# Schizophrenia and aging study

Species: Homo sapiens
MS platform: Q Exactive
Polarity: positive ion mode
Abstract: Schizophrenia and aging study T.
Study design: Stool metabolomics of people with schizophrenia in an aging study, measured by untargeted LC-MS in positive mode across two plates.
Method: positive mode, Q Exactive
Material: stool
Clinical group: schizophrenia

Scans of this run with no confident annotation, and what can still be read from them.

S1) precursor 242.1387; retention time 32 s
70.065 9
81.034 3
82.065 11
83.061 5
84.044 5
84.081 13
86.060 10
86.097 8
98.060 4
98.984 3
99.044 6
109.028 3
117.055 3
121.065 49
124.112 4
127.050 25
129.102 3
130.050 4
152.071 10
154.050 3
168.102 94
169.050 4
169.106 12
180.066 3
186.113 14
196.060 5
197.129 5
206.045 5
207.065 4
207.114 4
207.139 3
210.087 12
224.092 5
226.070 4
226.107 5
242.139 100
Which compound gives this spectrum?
Ion formula probably C12H20NO4+.
Peaks:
242.139 precursor
226.107 C11H16NO4+ (CH4 lost)
186.113 C9H16NO3+ (C3H4O lost)
168.102 C9H14NO2+ (C3H6O2 lost)
152.071 C8H10NO2+ (C4H10O2 lost)
130.050 C5H8NO3+
121.065 C8H9O+
99.044 C5H7O2+
86.097 C5H12N+
86.060 C4H8NO+
84.081 C5H10N+
84.044 C4H6NO+
82.065 C5H8N+
70.065 C4H8N+

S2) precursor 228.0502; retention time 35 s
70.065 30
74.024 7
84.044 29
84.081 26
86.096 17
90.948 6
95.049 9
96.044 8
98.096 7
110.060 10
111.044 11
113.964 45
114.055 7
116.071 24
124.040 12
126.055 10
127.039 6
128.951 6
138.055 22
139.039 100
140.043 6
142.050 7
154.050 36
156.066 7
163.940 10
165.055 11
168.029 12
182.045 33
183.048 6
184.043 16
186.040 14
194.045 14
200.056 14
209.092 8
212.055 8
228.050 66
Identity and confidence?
Ion C9H10NO6+, likely [M+H]+ of C9H9NO6; structure open.
Peaks:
228.050 precursor
200.056 C8H10NO5+ (CO lost)
186.040 C7H8NO5+ (C2H2O lost)
182.045 C8H8NO4+ (CH2O2 lost)
168.029 C7H6NO4+ (C2H4O2 lost)
156.066 C7H10NO3+ (C2O3 lost)
154.050 C7H8NO3+ (C2H2O3 lost)
142.050 C6H8NO3+ (C3H2O3 lost)
139.039 C7H7O3+ (C2H3NO3 lost)
138.055 C7H8NO2+ (C2H2O4 lost)
127.039 C6H7O3+
126.055 C6H8NO2+
124.040 C6H6NO2+
114.055 C5H8NO2+
111.044 C6H7O2+
110.060 C6H8NO+
96.044 C5H6NO+
95.049 C6H7O+
84.044 C4H6NO+
74.024 C2H4NO2+

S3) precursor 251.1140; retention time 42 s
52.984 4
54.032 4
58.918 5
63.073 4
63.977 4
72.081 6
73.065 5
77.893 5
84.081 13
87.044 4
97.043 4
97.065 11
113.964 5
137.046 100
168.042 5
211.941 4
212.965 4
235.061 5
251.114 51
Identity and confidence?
Ion C11H15N4O3+, likely [M+H]+ of C11H14N4O3; structure open. This scan alone may not settle the call.
Peaks:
251.114 precursor
137.046 C5H5N4O+
97.065 C6H9O+
87.044 C4H7O2+
84.081 C5H10N+
73.065 C4H9O+
72.081 C4H10N+

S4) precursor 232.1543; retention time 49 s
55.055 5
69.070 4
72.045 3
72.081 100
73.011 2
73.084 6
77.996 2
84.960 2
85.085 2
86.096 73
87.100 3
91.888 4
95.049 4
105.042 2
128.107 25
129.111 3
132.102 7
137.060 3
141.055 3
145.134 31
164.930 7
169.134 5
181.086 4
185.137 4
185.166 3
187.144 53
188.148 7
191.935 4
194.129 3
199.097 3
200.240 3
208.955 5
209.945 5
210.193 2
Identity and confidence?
Composition C11H22NO4+; not identified further. Class: Carboxylic acids and derivatives. This scan alone may not settle the call.
Peaks:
132.102 C6H14NO2+
128.107 C7H14NO+
86.096 C5H12N+
72.081 C4H10N+
55.055 C4H7+

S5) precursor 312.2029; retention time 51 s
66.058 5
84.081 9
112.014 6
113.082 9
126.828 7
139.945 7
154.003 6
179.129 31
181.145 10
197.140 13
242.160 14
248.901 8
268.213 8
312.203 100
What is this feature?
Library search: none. Formula candidates: C14H26N5O3+ (score 0.38, explains 68%). Losses from the precursor: CO2 to 268.213. By mass alone: 113.082 C4H9N4+, 84.081 C5H10N+.

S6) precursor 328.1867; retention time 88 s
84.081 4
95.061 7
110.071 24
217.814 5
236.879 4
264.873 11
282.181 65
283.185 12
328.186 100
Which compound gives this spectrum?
Ion formula probably C15H26N3O5+.
Structure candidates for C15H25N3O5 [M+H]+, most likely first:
O=C(CCCCCCC(O)CO)NC(Cc1cnc[nH]1)C(=O)O (in silico) 5%
O=C(CC(O)CCCCCCO)NC(Cc1cnc[nH]1)C(=O)O (in silico) 5%
none of these 90%
Peaks:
328.186 precursor
282.181 C14H24N3O3+ (CH2O2 lost)
110.071 C5H8N3+
95.061 C5H7N2+
84.081 C5H10N+

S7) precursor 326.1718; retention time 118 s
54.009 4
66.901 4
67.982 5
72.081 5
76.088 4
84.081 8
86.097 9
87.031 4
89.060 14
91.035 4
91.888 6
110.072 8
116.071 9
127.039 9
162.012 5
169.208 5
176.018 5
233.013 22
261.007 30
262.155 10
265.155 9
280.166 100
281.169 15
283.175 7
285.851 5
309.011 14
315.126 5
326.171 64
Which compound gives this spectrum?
Ion C15H24N3O5+, likely [M+H]+ of C15H23N3O5; structure open.
Structure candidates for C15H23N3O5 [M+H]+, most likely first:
O=C(O)CCCCCCCC(=O)NC(Cc1cnc[nH]1)C(=O)O (in silico) 13%
none of these 87%
Peaks:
326.171 precursor
280.166 C14H22N3O3+ (CH2O2 lost)
265.155 C14H21N2O3+ (CH3NO2 lost)
262.155 C14H20N3O2+ (CH2O2 + H2O lost)
127.039 C6H7O3+
116.071 C5H10NO2+
110.072 C5H8N3+
89.060 C4H9O2+
86.097 C5H12N+
84.081 C5H10N+
72.081 C4H10N+

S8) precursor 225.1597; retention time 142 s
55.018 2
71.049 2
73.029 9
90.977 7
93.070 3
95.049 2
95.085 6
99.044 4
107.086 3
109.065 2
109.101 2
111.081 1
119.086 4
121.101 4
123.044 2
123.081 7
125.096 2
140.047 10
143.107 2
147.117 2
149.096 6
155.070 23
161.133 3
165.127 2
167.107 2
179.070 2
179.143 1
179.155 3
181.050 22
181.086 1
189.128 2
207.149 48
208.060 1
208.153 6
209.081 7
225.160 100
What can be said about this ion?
Ion C12H21N2O2+, likely [M+H]+ of C12H20N2O2; structure open.

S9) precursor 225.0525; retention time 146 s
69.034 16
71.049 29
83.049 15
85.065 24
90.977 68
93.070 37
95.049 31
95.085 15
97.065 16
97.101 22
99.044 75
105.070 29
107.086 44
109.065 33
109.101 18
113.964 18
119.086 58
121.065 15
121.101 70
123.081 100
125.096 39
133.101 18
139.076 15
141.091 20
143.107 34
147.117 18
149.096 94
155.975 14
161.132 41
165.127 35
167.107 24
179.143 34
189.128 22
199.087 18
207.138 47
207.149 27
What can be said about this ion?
Ion C9H14KO4+, likely [M+K]+ of C9H14O4; structure open.
Peaks:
141.091 C8H13O2+ (CHKO2 lost)
139.076 C8H11O2+ (CH3KO2 lost)
125.096 C8H13O+ (CHKO3 lost)
123.081 C8H11O+
121.065 C8H9O+
109.065 C7H9O+
107.086 C8H11+
105.070 C8H9+
99.044 C5H7O2+
97.101 C7H13+
97.065 C6H9O+
95.085 C7H11+
95.049 C6H7O+
93.070 C7H9+
85.065 C5H9O+
83.049 C5H7O+
71.049 C4H7O+
69.034 C4H5O+

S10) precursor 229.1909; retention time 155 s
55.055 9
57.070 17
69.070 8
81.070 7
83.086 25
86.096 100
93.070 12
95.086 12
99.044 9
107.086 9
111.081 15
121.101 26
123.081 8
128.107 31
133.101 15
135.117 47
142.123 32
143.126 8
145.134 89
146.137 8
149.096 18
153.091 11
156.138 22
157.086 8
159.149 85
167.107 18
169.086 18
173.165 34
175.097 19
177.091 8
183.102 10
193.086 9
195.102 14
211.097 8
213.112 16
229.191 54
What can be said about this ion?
Ion C12H25N2O2+, likely [M+H]+ of C12H24N2O2; structure open.
Structure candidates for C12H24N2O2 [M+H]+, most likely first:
CCCCC(=O)NCCCCCNC(C)=O (in silico) 11%
CC(=O)NCCCCCNC(=O)CC(C)C (in silico) 5%
2-methyl-N-[5-(propanoylamino)pentyl]propanamide, CCC(=O)NCCCCCNC(=O)C(C)C 5%
N-[5-(propanoylamino)pentyl]butanamide, CCCC(=O)NCCCCCNC(=O)CC 4%
none of these 75%
Peaks:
229.191 precursor
173.165 C9H21N2O+ (C3H4O lost)
159.149 C8H19N2O+ (C4H6O lost)
156.138 C9H18NO+ (C3H7NO lost)
145.134 C7H17N2O+ (C5H8O lost)
142.123 C8H16NO+ (C4H9NO lost)
135.117 C10H15+ (C2H10N2O2 lost)
133.101 C10H13+ (C2H12N2O2 lost)
128.107 C7H14NO+
123.081 C8H11O+
121.101 C9H13+
111.081 C7H11O+
107.086 C8H11+
99.044 C5H7O2+
95.086 C7H11+
93.070 C7H9+
86.096 C5H12N+
83.086 C6H11+
81.070 C6H9+
69.070 C5H9+
57.070 C4H9+
55.055 C4H7+

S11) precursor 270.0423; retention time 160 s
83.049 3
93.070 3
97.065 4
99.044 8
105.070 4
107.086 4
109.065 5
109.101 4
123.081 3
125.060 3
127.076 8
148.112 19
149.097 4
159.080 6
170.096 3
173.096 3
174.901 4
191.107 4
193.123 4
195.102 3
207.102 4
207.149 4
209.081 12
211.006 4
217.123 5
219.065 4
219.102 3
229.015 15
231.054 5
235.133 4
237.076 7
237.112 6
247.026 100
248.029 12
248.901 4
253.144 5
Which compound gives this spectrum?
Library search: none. No formula scored well. By mass alone: 127.076 C7H11O2+, 109.065 C7H9O+, 99.044 C5H7O2+.

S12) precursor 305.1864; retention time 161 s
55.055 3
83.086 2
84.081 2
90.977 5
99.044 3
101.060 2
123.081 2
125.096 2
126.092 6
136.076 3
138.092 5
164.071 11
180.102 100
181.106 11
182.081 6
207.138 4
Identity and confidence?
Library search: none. Formula candidates: C17H25N2O3+ (score 0.36, explains 88%). By mass alone: 126.092 C7H12NO+.

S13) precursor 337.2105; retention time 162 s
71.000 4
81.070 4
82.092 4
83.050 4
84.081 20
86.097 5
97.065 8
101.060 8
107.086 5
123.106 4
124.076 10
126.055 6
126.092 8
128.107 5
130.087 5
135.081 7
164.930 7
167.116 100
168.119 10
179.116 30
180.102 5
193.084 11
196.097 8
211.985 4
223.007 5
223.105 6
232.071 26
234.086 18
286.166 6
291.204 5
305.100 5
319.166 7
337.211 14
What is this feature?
Ion formula probably C16H30N2NaO4+. This ion alone may not settle the call.
Peaks:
337.211 precursor
291.204 C15H28N2NaO2+ (CH2O2 lost)
223.105 C9H16N2NaO3+
196.097 C10H14NO3+
193.084 C9H14NaO3+
180.102 C10H14NO2+
179.116 C8H16N2NaO+
167.116 C7H16N2NaO+
135.081 C9H11O+
130.087 C6H12NO2+
128.107 C7H14NO+
126.092 C7H12NO+
126.055 C6H8NO2+
124.076 C7H10NO+
107.086 C8H11+
101.060 C5H9O2+
97.065 C6H9O+
86.097 C5H12N+
84.081 C5H10N+
83.050 C5H7O+
81.070 C6H9+

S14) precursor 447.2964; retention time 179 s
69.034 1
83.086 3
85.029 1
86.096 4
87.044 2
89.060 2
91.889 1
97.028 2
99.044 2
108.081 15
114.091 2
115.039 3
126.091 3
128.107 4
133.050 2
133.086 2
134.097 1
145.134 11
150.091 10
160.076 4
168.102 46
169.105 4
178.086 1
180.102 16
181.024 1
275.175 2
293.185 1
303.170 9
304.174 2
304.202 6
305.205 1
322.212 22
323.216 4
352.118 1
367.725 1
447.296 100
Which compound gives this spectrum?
Ion formula probably C24H39N4O4+.
Peaks:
447.296 precursor
322.212 C17H28N3O3+
304.202 C17H26N3O2+
303.170 C17H23N2O3+
275.175 C16H23N2O2+
180.102 C10H14NO2+
168.102 C9H14NO2+
160.076 C10H10NO+
150.091 C9H12NO+
145.134 C7H17N2O+
128.107 C7H14NO+
126.091 C7H12NO+
115.039 C5H7O3+
114.091 C6H12NO+
108.081 C7H10N+
97.028 C5H5O2+
87.044 C4H7O2+
86.096 C5H12N+
83.086 C6H11+

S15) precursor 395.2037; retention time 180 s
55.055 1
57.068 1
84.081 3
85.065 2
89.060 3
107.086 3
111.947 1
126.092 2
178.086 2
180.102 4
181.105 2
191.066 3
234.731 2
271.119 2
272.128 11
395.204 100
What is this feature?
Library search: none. No formula scored well. By mass alone: 126.092 C7H12NO+, 107.086 C8H11+, 89.060 C4H9O2+, 85.065 C5H9O+, 84.081 C5H10N+, 55.055 C4H7+.

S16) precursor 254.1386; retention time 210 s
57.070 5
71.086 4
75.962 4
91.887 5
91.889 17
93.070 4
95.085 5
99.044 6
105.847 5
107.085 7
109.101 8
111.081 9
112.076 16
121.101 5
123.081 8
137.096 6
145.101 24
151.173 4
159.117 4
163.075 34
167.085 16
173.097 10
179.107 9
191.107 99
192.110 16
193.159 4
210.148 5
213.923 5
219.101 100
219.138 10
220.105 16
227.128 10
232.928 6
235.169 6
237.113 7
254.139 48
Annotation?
Likely Ibuprofen carboxy acid, CC(Cc1ccc(C(C)C(=O)O)cc1)C(=O)O (C13H16O4, [M+NH4]+). Class: Phenylpropanoic acids.
Structure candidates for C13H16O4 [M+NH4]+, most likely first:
Ibuprofen carboxy acid, CC(Cc1ccc(C(C)C(=O)O)cc1)C(=O)O 88%
none of these 12%
Peaks:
254.139 precursor
237.113 C13H17O4+ (NH3 lost)
227.128 C12H19O4+ (HCN lost)
219.101 C13H15O3+ (H2O + NH3 lost)
210.148 C12H20NO2+ (CO2 lost)
191.107 C12H15O2+ (CH5NO2 lost)
179.107 C11H15O2+ (C2H5NO2 lost)
173.097 C12H13O+ (CH7NO3 lost)
163.075 C10H11O2+ (C3H9NO2 lost)
159.117 C12H15+ (CH5NO4 lost)
145.101 C11H13+
137.096 C9H13O+
123.081 C8H11O+
121.101 C9H13+
111.081 C7H11O+
109.101 C8H13+
107.085 C8H11+
99.044 C5H7O2+
95.085 C7H11+
93.070 C7H9+
57.070 C4H9+
